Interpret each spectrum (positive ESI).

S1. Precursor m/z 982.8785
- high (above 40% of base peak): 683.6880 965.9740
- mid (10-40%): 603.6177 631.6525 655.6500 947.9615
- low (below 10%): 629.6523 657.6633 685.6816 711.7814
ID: Ion formula probably C63H116NO6+. Some main peaks are unassigned, so the spectrum may be mixed. It comes off at 29.0 min.

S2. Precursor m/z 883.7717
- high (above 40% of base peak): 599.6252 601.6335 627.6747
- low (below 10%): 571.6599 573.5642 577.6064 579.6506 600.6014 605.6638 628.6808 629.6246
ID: Ion formula C55H104NaO6+; adduct and structure open. A better scan would help confirm this. It comes off at 29.0 min.

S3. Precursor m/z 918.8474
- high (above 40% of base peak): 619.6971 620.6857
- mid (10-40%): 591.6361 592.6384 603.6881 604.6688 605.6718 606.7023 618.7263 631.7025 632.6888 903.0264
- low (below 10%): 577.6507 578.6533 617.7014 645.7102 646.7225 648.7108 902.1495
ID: Ion formula probably C58H112NO6+. It comes off at 29.0 min.

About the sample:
Organism: Homo sapiens
Acquired on: LTQ Orbitrap Velos
Study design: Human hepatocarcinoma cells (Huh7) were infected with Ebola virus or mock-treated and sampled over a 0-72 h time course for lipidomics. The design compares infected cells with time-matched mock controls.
Extract: chloroform/methanol lipid phase (MPLEx)
Method: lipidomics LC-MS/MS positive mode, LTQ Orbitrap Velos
Time: 72 h
Treatment: Ebola virus infection
Material: hepatocarcinoma cell line cells
Title: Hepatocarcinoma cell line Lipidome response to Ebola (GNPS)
